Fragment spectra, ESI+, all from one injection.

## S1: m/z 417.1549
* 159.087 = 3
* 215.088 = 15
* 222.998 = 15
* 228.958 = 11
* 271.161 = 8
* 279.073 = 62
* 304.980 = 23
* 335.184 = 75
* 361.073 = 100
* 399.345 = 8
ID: Best ion formula, uncertain: C19H31O6P2+. A better scan would help confirm this. Some main peaks are unassigned, so the spectrum may be mixed. RT = 2705 s

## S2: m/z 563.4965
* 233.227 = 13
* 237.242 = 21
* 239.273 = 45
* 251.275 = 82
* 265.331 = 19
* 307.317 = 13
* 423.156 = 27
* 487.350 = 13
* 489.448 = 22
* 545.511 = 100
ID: Composition C36H67O4+; not identified further. A better scan would help confirm this. RT = 2820 s

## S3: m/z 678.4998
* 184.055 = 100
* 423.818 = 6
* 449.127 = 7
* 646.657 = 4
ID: Best ion formula, uncertain: C36H73NO8P+. Some main peaks are unassigned, so the spectrum may be mixed. RT = 2780 s

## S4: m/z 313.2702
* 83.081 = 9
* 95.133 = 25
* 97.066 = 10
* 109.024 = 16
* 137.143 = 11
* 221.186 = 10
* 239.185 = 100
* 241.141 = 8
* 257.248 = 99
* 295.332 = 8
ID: Composition C19H37O3+; not identified further. A better scan would help confirm this. Some main peaks are unassigned, so the spectrum may be mixed. RT = 2847 s

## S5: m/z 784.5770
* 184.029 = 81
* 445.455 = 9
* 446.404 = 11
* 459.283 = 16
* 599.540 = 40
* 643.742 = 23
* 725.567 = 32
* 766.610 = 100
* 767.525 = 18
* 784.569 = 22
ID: Best ion formula, uncertain: C44H83NO8P+. RT = 2724 s

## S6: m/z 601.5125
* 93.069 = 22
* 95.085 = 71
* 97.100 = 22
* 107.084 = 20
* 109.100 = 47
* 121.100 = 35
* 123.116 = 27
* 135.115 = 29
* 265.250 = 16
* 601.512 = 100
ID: Ion C39H69O4+, likely [M+H-H2O]+ of C39H70O5; structure open. Estimated probability 0.83. RT = 2824 s.
Fragment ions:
  93.069: C7H9+
  95.085: C7H11+
  97.100: C7H13+
  107.084: C8H11+
  109.100: C8H13+
  121.100: C9H13+
  123.116: C9H15+
  135.115: C10H15+
  265.250: C18H33O+
  601.512: precursor

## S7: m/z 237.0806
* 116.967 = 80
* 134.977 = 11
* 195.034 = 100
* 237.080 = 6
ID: Reads as calcium adduct ion (CaC8H21O3S+). Estimated probability 0.93. RT = 2713 s

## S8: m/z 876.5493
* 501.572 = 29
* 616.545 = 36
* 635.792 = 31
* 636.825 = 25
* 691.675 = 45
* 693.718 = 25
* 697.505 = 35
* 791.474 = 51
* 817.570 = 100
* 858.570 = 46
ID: Best ion formula, uncertain: C43H84NNaO13P+. This ion alone may not settle the call. RT = 2757 s

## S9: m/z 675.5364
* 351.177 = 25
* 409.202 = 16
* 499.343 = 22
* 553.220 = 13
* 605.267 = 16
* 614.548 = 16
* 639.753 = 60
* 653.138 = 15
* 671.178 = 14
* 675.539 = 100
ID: Best ion formula, uncertain: C37H76N2O6P+. RT = 2833 s

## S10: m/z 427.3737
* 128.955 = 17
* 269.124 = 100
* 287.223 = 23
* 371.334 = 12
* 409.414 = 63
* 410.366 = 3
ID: Composition C26H51O4+; not identified further. A better scan would help confirm this. Some main peaks are unassigned, so the spectrum may be mixed. RT = 2715 s

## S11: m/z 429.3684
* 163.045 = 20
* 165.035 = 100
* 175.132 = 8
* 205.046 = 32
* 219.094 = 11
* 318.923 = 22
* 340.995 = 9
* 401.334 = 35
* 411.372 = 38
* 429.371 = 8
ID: Composition C29H49O2+; not identified further. A better scan would help confirm this. Some main peaks are unassigned, so the spectrum may be mixed. RT = 2825 s

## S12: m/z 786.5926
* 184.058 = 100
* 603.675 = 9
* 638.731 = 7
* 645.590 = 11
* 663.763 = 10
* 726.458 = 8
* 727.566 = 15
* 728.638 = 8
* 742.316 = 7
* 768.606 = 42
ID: Best ion formula, uncertain: C44H85NO8P+. Likely class: Glycerophospholipids. Estimated probability 0.66. RT = 2760 s.
Fragment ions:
  184.058: C8H10NO4+

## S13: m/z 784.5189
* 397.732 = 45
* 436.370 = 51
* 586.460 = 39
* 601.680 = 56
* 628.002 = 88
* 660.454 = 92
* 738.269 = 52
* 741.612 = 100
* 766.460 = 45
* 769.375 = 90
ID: Best ion formula, uncertain: C48H70N3O6+. This ion alone may not settle the call. RT = 2782 s

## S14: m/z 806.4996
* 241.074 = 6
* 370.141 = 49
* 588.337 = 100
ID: Ion C48H69N3NaO6+, likely [M+Na]+ of C48H69N3O6; structure open. A better scan would help confirm this. Estimated probability 0.75. RT = 2781 s.
Fragment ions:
  241.074: C17H9N2+
Ranked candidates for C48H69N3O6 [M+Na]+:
  Irganox 3114, CC(C)(C)c1cc(Cn2c(=O)n(Cc3cc(C(C)(C)C)c(O)c(C(C)(C)C)c3)c(=O)n(Cc3cc(C(C)(C)C)c(O)c(C(C)(C)C)c3)c2=O)cc(C(C)(C)C)c1O 0.30
  other 0.70

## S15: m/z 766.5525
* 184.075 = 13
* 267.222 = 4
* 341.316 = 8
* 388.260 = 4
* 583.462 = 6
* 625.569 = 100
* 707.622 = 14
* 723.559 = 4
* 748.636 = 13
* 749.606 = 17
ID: Best ion formula, uncertain: C40H81NO10P+. Likely class: Glycerophospholipids. Estimated probability 0.56. RT = 2834 s.
Fragment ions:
  341.316: C25H41+
  388.260: C27H34NO+
  583.462: C31H68O7P+
  625.569: C39H77O5+

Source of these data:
Sample origin: Homo sapiens
Mass spectrometer: LTQ Orbitrap Velos
Strain: Calu-3
Material: cultured lung cells, lipid extract
Method: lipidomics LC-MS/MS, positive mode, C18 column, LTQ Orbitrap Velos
Treatment: pandemic H1N1 influenza virus (Cal04)
Extract: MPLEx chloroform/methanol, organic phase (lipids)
Time: 12 h
Data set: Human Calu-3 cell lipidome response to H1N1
